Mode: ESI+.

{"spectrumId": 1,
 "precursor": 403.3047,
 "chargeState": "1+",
 "peakList": [[79.0551, 6, "C6H7+"], [81.0706, 40, "C6H9+"], [83.0861, 7, "C6H11+"], [89.0605, 5], [91.0548, 5, "C7H7+"], [93.0705, 10, "C7H9+"], [95.0861, 42, "C7H11+"], [97.1018, 7, "C7H13+"], [105.0706, 6, "C8H9+"], [107.0860, 11, "C8H11+"], [109.1017, 29, "C8H13+"], [119.0862, 7, "C9H11+"], [121.1015, 17, "C9H13+"], [123.1170, 16, "C9H15+"], [131.0855, 5, "C10H11+"], [133.1015, 10, "C10H13+"], [135.1169, 16, "C10H15+"], [137.1326, 9, "C10H17+"], [145.1014, 9, "C11H13+"], [147.1171, 11, "C11H15+"], [149.0963, 6, "C10H13O+"], [149.1326, 7, "C11H17+"], [159.1171, 5, "C12H15+"], [161.1327, 11, "C12H17+"], [165.1275, 5, "C11H17O+"], [173.1333, 7, "C13H17+"], [187.1491, 5, "C14H19+"], [243.2111, 14], [261.2214, 34], [279.2321, 100], [297.2426, 59, "C18H33O3+"], [331.2624, 5, "C22H35O2+ (H8O4 lost)"], [349.2739, 11, "C22H37O3+ (3 H2O lost)"], [362.1787, 7], [362.3055, 7], [385.2960, 9, "C22H41O5+ (H2O lost)"]]}
Interpretation: C22H43O6+; most likely C22H42O6 as [M+H]+. No structure assigned. Retention 8.9 min.

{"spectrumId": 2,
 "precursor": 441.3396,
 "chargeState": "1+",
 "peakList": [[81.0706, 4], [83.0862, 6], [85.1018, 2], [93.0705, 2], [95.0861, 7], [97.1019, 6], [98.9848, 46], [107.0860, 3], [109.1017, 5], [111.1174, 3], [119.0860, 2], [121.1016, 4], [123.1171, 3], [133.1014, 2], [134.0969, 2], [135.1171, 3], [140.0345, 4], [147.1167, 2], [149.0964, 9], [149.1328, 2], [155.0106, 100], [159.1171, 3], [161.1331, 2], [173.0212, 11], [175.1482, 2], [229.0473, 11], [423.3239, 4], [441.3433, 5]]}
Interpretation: Small ions: 149.0964 C10H13O+, 97.1019 C7H13+, 95.0861 C7H11+, 83.0862 C6H11+. Retention 8.9 min.

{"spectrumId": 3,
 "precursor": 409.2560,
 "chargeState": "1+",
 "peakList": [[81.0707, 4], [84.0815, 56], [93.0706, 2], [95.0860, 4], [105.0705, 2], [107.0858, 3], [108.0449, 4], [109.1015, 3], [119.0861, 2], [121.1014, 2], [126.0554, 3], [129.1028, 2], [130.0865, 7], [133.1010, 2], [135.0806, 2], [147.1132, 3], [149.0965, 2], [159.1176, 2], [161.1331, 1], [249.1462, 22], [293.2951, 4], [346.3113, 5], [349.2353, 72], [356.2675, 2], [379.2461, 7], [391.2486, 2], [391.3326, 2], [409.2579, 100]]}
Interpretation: Mass differences fit CH2O to 379.2461, C2H4O2 to 349.2353. Small ions: 130.0865 C6H12NO2+, 108.0449 C6H6NO+, 95.0860 C7H11+, 84.0815 C5H10N+, 81.0707 C6H9+. Possible markers: 84.0815 (lysine or pipecolate immonium). Retention 9.0 min.

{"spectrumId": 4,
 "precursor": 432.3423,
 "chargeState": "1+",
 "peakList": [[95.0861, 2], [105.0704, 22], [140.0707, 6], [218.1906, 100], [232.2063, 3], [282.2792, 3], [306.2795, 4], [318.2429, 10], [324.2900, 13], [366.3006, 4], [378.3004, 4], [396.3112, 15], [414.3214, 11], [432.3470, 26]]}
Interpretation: Small ions: 140.0707 C7H10NO2+, 105.0704 C8H9+. Retention 9.0 min.

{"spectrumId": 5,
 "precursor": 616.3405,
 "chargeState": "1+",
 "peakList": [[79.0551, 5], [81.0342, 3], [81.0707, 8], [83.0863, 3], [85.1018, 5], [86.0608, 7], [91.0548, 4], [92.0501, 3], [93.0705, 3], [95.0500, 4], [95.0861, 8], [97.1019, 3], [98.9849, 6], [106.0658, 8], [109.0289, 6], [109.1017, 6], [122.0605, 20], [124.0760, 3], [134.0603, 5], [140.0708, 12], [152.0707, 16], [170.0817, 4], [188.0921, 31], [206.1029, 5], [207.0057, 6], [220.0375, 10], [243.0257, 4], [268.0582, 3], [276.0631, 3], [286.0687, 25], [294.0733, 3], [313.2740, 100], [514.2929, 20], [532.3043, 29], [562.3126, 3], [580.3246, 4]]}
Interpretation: Small ions: 140.0708 C7H10NO2+, 122.0605 C7H8NO+, 109.1017 C8H13+, 109.0289 C6H5O2+, 106.0658 C7H8N+, 95.0861 C7H11+, 86.0608 C4H8NO+, 81.0707 C6H9+. Retention 9.0 min.

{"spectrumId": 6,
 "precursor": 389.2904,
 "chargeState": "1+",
 "peakList": [[79.0565, 5], [81.0668, 7], [81.0722, 32], [83.0878, 5], [93.0722, 14], [95.0878, 39], [97.1035, 6], [105.0722, 5], [107.0878, 12], [108.0466, 23], [109.0501, 8], [109.1034, 25], [119.0877, 8], [121.1033, 16], [123.1189, 16], [131.0877, 5], [133.1032, 9], [135.1189, 19], [137.1346, 6], [145.1014, 12, "C11H13+"], [147.1170, 15, "C11H15+"], [149.1327, 9, "C11H17+"], [159.1169, 8, "C12H15+"], [161.1327, 16, "C12H17+"], [163.1483, 7, "C12H19+"], [165.0914, 5, "C10H13O2+"], [173.1345, 8], [175.1482, 6, "C13H19+"], [187.1498, 6], [243.2109, 16, "C18H27+"], [261.2214, 35, "C18H29O+"], [279.2320, 100, "C18H31O2+"], [297.2425, 61, "C18H33O3+ (C3H8O3 lost)"], [303.2320, 8, "C20H31O2+ (CH10O4 lost)"], [321.2423, 14, "C20H33O3+ (CH8O3 lost)"], [371.2970, 11]]}
Interpretation: Ion formula probably C21H41O6+. Another ion of the same compound would help confirm this. Retention 9.0 min.

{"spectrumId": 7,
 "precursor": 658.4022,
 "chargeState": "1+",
 "peakList": [[81.0342, 6, "C5H5O+"], [81.0706, 19, "C6H9+"], [83.0862, 11, "C6H11+"], [85.0291, 23, "C4H5O2+"], [85.1019, 15, "C6H13+"], [91.0395, 4], [93.0551, 5, "C3H9O3+"], [95.0861, 33, "C7H11+"], [97.0290, 16, "C5H5O2+"], [97.1018, 11, "C7H13+"], [99.0447, 5, "C5H7O2+"], [107.0862, 2], [109.0290, 10, "C6H5O2+"], [109.1017, 23, "C8H13+"], [111.1172, 8, "C8H15+"], [123.1171, 13, "C9H15+"], [125.1329, 5, "C9H17+"], [127.0393, 29, "C6H7O3+"], [137.1326, 8, "C10H17+"], [145.0497, 19, "C6H9O4+"], [151.1485, 3], [163.0603, 4], [207.2107, 5, "C15H27+"], [225.2215, 69, "C15H29O+"], [243.2319, 5, "C15H31O2+"], [293.2118, 2], [315.2526, 4, "C18H35O4+"], [327.2513, 3], [369.2639, 47], [387.2743, 100, "C21H39O6+"]]}
Interpretation: Ion formula probably C30H60NO14+. Retention 9.0 min.

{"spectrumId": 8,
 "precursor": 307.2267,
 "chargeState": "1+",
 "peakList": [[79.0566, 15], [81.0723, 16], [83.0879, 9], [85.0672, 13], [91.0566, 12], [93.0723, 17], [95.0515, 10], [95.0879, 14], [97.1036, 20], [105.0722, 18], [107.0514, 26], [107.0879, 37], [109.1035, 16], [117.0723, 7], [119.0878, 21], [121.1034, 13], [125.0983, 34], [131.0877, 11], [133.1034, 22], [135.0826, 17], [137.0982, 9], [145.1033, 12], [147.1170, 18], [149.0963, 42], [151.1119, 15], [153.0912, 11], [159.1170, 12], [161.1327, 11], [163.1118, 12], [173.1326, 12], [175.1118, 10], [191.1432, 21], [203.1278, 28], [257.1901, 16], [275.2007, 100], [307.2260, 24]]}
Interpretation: Composition C19H31O3+; not identified further. This scan alone may not settle the call. Much of the strong signal is not assigned to this ion. Retention 9.1 min.

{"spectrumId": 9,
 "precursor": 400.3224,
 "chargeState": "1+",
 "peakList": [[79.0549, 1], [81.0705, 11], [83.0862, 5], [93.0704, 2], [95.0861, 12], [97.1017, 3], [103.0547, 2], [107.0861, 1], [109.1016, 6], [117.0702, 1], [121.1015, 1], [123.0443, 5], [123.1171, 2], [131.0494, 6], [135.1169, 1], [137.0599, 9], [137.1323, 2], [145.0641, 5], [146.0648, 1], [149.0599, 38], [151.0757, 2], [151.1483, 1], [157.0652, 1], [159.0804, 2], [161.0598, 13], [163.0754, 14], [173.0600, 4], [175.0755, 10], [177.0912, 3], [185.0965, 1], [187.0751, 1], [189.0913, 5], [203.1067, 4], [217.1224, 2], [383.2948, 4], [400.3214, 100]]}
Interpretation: Candidate ion formulas, none certain: C26H42NO2+ 0.83. Top candidate: [M+H]+ of C26H41NO2. If C26H42NO2+: assigned ions: 383.2948 C26H39O2+, 217.1224 C14H17O2+, 203.1067 C13H15O2+, 189.0913 C12H13O2+, 177.0912 C11H13O2+, 175.0755 C11H11O2+, 173.0600 C11H9O2+, 163.0754 C10H11O2+, 161.0598 C10H9O2+, 159.0804 C11H11O+, 151.0757 C9H11O2+, 149.0599 C9H9O2+, 145.0641 C10H9O+, 137.1323 C10H17+, 137.0599 C8H9O2+, 131.0494 C9H7O+, 123.1171 C9H15+, 123.0443 C7H7O2+, 109.1016 C8H13+, 103.0547 C8H7+, 97.1017 C7H13+, 95.0861 C7H11+, 93.0704 C7H9+, 83.0862 C6H11+, 81.0705 C6H9+. Retention 9.1 min.

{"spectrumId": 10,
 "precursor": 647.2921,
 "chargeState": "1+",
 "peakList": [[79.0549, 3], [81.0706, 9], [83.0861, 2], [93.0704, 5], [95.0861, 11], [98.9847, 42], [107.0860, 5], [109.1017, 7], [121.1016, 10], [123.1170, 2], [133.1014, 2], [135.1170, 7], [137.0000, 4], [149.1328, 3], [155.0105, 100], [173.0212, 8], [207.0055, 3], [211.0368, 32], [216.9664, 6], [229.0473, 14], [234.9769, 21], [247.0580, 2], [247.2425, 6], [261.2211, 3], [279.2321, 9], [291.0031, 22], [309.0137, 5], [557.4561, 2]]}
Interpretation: Small ions: 135.1170 C10H15+, 121.1016 C9H13+, 109.1017 C8H13+, 95.0861 C7H11+, 81.0706 C6H9+. Retention 9.1 min.

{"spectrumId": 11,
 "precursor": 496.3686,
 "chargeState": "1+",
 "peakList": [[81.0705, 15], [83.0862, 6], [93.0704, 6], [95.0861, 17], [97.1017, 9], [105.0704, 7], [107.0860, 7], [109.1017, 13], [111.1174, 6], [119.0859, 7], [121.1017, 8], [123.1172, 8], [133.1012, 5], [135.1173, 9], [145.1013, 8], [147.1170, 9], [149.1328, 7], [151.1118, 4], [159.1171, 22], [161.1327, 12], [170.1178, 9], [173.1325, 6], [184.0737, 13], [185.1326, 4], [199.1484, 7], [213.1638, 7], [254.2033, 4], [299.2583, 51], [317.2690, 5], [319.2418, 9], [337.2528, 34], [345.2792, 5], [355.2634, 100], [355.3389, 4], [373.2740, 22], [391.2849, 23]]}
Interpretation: Small ions: 173.1325 C13H17+, 170.1178 C9H16NO2+, 161.1327 C12H17+, 159.1171 C12H15+, 149.1328 C11H17+, 147.1170 C11H15+, 145.1013 C11H13+, 135.1173 C10H15+, 123.1172 C9H15+, 121.1017 C9H13+, 119.0859 C9H11+, 111.1174 C8H15+, 109.1017 C8H13+, 107.0860 C8H11+, 105.0704 C8H9+, 97.1017 C7H13+, 95.0861 C7H11+, 93.0704 C7H9+, 83.0862 C6H11+, 81.0705 C6H9+. Retention 9.1 min.

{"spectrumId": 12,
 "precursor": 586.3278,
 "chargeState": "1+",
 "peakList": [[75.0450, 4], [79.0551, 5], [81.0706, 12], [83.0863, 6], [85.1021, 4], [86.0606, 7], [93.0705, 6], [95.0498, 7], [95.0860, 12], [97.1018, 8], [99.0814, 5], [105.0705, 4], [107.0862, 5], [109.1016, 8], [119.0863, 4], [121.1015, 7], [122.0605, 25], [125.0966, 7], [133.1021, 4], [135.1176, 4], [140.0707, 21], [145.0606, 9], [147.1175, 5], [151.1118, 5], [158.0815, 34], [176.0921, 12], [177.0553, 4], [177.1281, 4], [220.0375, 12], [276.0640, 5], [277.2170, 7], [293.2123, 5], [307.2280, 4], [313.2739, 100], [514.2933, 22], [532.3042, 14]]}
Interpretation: Small ions: 158.0815 C7H12NO3+, 145.0606 C5H9N2O3+, 140.0707 C7H10NO2+, 125.0966 C8H13O+, 122.0605 C7H8NO+, 121.1015 C9H13+, 109.1016 C8H13+, 107.0862 C8H11+, 97.1018 C7H13+, 95.0860 C7H11+, 95.0498 C6H7O+, 93.0705 C7H9+, 86.0606 C4H8NO+, 83.0863 C6H11+, 81.0706 C6H9+. Candidate ion formulas, none certain: C27H48N5O7S+ 0.12. Retention 9.1 min.

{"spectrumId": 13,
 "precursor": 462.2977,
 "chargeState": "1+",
 "peakList": [[79.0550, 6, "C6H7+"], [81.0706, 21, "C6H9+"], [82.0658, 3], [83.0863, 8, "C6H11+"], [84.0814, 6, "C5H10N+"], [91.0549, 4], [93.0705, 12, "C7H9+"], [95.0861, 23, "C7H11+"], [97.1017, 5, "C7H13+"], [98.9847, 6, "H4O4P+"], [105.0704, 12, "C8H9+"], [107.0860, 10, "C8H11+"], [109.1016, 13, "C8H13+"], [119.0859, 4], [121.1016, 12, "C9H13+"], [123.1168, 5, "C9H15+"], [133.1010, 5, "C10H13+"], [135.1170, 9, "C10H15+"], [142.0265, 4], [147.1174, 4, "C11H15+"], [149.1325, 4, "C11H17+"], [155.0104, 6, "C3H8O5P+"], [161.1329, 4], [178.1587, 3], [180.1741, 4, "C12H22N+"], [234.1859, 3], [247.2425, 4, "C18H31+"], [283.2635, 11, "C18H35O2+"], [290.2844, 85, "C20H36N+"], [300.2899, 50, "C18H38NO2+"], [308.2948, 100, "C20H38NO+"], [318.2078, 3], [388.2610, 14, "C20H39NO4P+ (C3H6O2 lost)"], [444.2863, 54, "C23H43NO5P+ (H2O lost)"], [444.3421, 4], [462.2975, 78, "precursor"]]}
Interpretation: Probably LPE O-18:3, C23H44NO6P, as [M+H]+. Retention 9.2 min.

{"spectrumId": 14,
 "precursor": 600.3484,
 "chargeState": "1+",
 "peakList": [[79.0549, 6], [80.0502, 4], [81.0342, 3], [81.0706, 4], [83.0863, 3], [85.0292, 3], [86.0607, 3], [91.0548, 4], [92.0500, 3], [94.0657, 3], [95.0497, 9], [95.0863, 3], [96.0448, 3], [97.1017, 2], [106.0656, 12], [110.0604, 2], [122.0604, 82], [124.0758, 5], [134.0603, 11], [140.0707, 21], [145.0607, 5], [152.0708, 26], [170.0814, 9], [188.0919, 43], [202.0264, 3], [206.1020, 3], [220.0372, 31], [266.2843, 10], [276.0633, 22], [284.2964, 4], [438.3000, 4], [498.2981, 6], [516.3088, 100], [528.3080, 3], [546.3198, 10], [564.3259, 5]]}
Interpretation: Small ions: 152.0708 C8H10NO2+, 145.0607 C5H9N2O3+, 140.0707 C7H10NO2+, 122.0604 C7H8NO+, 106.0656 C7H8N+, 95.0497 C6H7O+, 79.0549 C6H7+. Candidate ion formulas, none certain: C29H50N3O10+ 0.32. Retention 9.2 min.

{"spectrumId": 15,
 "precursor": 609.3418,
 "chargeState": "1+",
 "peakList": [[81.0704, 7, "C6H9+"], [83.0864, 6, "C6H11+"], [84.0813, 6], [89.0601, 3], [91.0550, 3], [93.0701, 4, "C7H9+"], [95.0859, 5, "C7H11+"], [97.1017, 9, "C7H13+"], [98.9847, 34], [107.0858, 3], [109.1020, 6, "C8H13+"], [111.1169, 3], [115.0366, 5, "C3H8NaO3+"], [121.1010, 4], [125.0963, 3], [131.0855, 3], [135.1166, 3], [136.9999, 3], [155.0106, 90], [173.0216, 6], [176.9925, 49, "C3H7NaO5P+"], [195.0033, 16, "C3H9NaO6P+"], [211.0368, 37], [216.9654, 5], [229.0473, 14], [234.9768, 25], [251.0288, 15, "C6H13NaO7P+"], [269.0399, 100], [283.1146, 3], [291.0028, 26], [309.0115, 5], [349.2362, 3], [365.2292, 4], [425.2412, 7], [517.2912, 67], [591.3626, 6]]}
Interpretation: Ion formula probably C27H55NaO11P+. Retention 9.2 min.
Structure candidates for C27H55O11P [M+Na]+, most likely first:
CCCCCCCCCCCCCCCCCC(=O)OCC(O)COP(=O)(OCC(O)CO)OCC(O)CO (in silico): 0.15
something else: 0.85

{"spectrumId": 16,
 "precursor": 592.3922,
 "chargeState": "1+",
 "peakList": [[79.0551, 2], [81.0706, 11, "C6H9+"], [84.0817, 3, "C5H10N+"], [93.0706, 2], [95.0611, 3, "C5H7N2+"], [95.0862, 6, "C7H11+"], [97.1020, 3, "C7H13+"], [107.0864, 3, "C8H11+"], [109.1017, 4, "C8H13+"], [112.0763, 2], [112.0879, 3, "C5H10N3+"], [115.0870, 10, "C5H11N2O+"], [119.0865, 3, "C9H11+"], [121.1019, 3, "C9H13+"], [133.1020, 3, "C10H13+"], [135.1174, 2], [139.0875, 3, "C7H11N2O+"], [140.0825, 2], [149.1331, 2], [154.0986, 3, "C7H12N3O+"], [157.0973, 10, "C7H13N2O2+"], [158.0820, 8, "C7H12NO3+"], [158.0936, 3, "C6H12N3O2+"], [182.0925, 7, "C8H12N3O2+"], [199.1191, 13, "C8H15N4O2+"], [200.1033, 6, "C8H14N3O3+"], [217.1297, 63, "C8H17N4O3+"], [261.0988, 2], [266.2123, 4, "C16H28NO2+"], [277.2179, 3, "C18H29O2+"], [320.1394, 3], [417.2404, 4], [524.2737, 5], [556.3022, 2], [574.3674, 5], [592.3895, 100, "precursor"]]}
Interpretation: C31H54N5O4S+; most likely C31H53N5O4S as [M+H]+. No structure assigned. Retention 9.2 min.
Structure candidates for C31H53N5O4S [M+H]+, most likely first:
CC(=O)NC(CCCN=C(N)N)C(=O)NC(CSCC=C(C)CCC=C(C)CCC=C(C)CCC=C(C)C)C(=O)O (in silico): 0.18
something else: 0.82

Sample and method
Organism or sample type: Mus musculus
Acquired on: Q Exactive
Preparation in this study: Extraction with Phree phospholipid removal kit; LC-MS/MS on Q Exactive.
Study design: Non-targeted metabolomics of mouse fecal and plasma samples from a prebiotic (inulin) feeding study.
Material: feces
Treatment: inulin prebiotic
Extract: Phree phospholipid removal kit
Project: Plasma and Fecal Samples
